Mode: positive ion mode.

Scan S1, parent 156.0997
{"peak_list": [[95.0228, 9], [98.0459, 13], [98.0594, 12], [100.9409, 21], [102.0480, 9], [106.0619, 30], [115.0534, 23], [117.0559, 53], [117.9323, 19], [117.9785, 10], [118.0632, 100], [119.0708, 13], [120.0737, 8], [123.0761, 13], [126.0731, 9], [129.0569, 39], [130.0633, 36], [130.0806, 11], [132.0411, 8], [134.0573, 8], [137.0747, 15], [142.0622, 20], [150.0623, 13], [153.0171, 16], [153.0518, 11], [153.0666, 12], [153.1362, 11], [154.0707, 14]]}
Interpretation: No formula scored well. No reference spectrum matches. tR 273 s.

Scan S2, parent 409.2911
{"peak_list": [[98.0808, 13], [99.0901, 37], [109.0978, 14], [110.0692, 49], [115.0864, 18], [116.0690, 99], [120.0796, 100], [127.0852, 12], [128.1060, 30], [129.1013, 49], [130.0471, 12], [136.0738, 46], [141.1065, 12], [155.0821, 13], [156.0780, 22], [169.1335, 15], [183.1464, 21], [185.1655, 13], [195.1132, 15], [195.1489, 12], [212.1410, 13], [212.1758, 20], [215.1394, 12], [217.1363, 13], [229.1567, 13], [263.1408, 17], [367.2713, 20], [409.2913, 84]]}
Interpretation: Best ion formula, uncertain: C20H37N6O3+. This ion alone may not settle the call. tR 320 s.
Peak formulas, by exact mass: 409.2913: C20H37N6O3+ (precursor); 229.1567: C16H21O+; 217.1363: C7H17N6O2+; 212.1410: C15H18N+; 195.1489: C11H19N2O+; 195.1132: C15H15+; 183.1464: C10H19N2O+; 169.1335: C9H17N2O+; 156.0780: C11H10N+; 136.0738: C8H10NO+; 129.1013: C6H13N2O+; 128.1060: C7H14NO+; 127.0852: C6H11N2O+; 120.0796: C8H10N+; 116.0690: C5H10NO2+; 115.0864: C5H11N2O+; 110.0692: C5H8N3+; 99.0901: C5H11N2+

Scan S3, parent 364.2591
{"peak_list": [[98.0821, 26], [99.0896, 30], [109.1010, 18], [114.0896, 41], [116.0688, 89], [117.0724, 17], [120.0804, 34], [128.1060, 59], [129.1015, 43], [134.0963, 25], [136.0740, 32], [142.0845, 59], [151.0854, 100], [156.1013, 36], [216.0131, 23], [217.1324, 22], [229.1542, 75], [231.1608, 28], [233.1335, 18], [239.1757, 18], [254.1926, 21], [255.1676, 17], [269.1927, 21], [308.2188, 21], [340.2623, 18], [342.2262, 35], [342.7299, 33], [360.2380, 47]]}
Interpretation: Low-mass fragments fit 116.0688 C5H10NO2+, 109.1010 C8H13+, 99.0896 C5H11N2+. Tentative formulas, best first: C20H34N3O3+ (78% of fragment height). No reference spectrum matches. tR 366 s.

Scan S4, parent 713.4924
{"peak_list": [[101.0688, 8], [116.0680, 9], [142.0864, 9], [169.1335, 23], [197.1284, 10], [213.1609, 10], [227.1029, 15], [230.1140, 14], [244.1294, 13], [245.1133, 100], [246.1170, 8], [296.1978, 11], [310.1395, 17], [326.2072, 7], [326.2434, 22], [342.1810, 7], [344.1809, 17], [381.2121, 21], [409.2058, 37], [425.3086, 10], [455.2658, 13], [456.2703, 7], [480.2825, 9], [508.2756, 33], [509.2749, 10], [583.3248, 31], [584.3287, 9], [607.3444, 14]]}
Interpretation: Low-mass fragments fit 142.0864 C7H12NO2+, 116.0680 C5H10NO2+, 101.0688 C4H9N2O+. No formula scored well. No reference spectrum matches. tR 390 s.

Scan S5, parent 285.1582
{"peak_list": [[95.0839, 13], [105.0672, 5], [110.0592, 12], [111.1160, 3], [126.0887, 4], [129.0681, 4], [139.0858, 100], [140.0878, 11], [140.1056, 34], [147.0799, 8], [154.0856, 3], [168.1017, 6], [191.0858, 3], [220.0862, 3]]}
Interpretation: Tentative formulas, best first: C17H21N2O2+ (85% of fragment height). The first would be C17H20N2O2 as [M+H]+. Assuming C17H21N2O2+: main product ions: 168.1017 C9H14NO2+, 147.0799 C10H11O+, 140.1056 C8H14NO+, 139.0858 C7H11N2O+, 129.0681 C10H9+, 110.0592 C6H8NO+, 105.0672 C8H9+, 95.0839 C7H11+. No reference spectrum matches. tR 393 s.

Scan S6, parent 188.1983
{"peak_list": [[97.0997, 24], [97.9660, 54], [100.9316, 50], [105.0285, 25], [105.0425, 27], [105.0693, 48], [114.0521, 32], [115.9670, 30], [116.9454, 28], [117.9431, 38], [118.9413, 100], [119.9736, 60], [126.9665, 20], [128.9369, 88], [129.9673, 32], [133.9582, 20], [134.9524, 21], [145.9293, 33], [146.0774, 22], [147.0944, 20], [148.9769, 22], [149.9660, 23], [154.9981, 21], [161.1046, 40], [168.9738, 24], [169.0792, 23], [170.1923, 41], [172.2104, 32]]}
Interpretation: No formula scored well. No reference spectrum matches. tR 420 s.

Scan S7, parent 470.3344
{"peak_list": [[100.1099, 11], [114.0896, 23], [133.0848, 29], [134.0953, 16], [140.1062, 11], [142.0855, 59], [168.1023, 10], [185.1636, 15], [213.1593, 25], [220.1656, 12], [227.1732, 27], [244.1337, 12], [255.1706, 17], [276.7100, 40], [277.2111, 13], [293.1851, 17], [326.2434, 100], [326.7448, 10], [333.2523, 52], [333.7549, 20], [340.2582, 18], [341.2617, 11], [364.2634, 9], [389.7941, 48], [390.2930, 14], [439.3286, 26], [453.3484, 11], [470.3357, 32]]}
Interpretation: Low-mass fragments fit 100.1099 C6H14N+. No formula scored well. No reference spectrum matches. tR 522 s.

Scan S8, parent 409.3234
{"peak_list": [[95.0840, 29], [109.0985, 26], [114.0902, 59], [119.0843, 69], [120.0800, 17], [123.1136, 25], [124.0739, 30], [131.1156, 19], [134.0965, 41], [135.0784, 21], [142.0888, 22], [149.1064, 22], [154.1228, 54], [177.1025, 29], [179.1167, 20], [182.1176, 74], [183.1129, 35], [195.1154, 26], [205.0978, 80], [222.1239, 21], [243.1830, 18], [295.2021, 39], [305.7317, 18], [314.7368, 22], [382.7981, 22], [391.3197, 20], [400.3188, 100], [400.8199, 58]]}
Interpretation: Low-mass fragments fit 154.1228 C9H16NO+, 120.0800 C8H10N+. No formula scored well. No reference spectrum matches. tR 552 s.

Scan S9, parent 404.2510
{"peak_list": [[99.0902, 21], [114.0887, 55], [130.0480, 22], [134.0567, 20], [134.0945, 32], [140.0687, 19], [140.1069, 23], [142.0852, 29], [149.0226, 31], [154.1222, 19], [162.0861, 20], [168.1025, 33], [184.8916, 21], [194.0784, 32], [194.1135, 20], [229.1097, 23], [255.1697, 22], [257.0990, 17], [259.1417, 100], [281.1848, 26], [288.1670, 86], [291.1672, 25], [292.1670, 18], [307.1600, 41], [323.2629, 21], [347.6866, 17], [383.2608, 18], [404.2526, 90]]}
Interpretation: Low-mass fragments fit 99.0902 C5H11N2+. Tentative formulas, best first: C22H34N3O4+ (87% of fragment height). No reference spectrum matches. tR 567 s.

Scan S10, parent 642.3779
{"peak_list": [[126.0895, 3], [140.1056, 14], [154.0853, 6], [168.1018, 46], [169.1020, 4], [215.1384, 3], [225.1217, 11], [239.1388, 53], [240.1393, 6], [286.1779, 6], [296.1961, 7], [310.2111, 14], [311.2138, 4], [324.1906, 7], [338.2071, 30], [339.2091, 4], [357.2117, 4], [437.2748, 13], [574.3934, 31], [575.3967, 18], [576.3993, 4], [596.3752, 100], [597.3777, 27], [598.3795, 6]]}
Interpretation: Tentative formulas, best first: C33H57NO9P+ (97% of fragment height). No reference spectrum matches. tR 591 s.

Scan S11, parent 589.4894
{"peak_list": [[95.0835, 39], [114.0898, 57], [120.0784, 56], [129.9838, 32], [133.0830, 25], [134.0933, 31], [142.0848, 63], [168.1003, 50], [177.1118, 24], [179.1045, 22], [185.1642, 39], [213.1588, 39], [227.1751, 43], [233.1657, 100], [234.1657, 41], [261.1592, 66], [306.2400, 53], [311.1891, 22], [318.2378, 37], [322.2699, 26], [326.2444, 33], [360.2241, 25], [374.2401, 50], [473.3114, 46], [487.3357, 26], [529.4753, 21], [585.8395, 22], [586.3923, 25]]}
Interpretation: No formula scored well. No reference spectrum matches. tR 608 s.

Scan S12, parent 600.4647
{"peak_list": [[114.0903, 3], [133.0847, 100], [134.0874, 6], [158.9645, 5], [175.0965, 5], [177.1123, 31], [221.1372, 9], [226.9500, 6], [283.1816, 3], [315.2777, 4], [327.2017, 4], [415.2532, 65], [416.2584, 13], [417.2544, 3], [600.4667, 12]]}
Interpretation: [M+NH4]+ of C30H62O10; probably Polidocanol, CCCCCCCCCCCCOCCOCCOCCOCCOCCOCCOCCOCCOCCO or a near isomer. Likely class: Organooxygen compounds. tR 679 s.
Peak formulas, by exact mass: 600.4667: C30H66NO10+ (precursor); 415.2532: C18H39O10+; 221.1372: C10H21O5+; 177.1123: C8H17O4+; 175.0965: C8H15O4+; 133.0847: C6H13O3+
Ranked candidates for C30H62O10 [M+NH4]+: Polidocanol, CCCCCCCCCCCCOCCOCCOCCOCCOCCOCCOCCOCCOCCO 73%; something else 27%

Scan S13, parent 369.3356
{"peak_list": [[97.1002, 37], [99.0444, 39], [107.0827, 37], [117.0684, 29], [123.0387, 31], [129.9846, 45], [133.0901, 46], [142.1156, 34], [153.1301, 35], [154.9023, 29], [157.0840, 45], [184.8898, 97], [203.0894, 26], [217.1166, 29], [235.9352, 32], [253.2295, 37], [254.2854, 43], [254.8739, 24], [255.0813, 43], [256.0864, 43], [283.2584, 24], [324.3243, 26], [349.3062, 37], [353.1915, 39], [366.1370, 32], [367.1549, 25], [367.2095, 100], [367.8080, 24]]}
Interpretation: Best ion formula, uncertain: C23H45O3+. This ion alone may not settle the call. tR 874 s.

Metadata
Organism: Xenorhabdus
Mass spectrometer: impact
Preparation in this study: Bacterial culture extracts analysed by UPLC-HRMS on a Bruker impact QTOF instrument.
Data set: Xenorhabdus Photorhabdus GoetheUni
